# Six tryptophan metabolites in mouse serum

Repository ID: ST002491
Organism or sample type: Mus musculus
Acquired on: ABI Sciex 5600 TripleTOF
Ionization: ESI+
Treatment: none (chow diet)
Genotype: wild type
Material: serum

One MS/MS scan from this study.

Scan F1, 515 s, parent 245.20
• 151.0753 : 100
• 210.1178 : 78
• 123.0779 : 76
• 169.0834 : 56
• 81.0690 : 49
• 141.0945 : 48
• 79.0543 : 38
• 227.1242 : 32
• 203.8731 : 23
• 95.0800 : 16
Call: Reads as inorganic or metal-containing ion. This scan alone may not settle the call. Estimated probability 0.78.
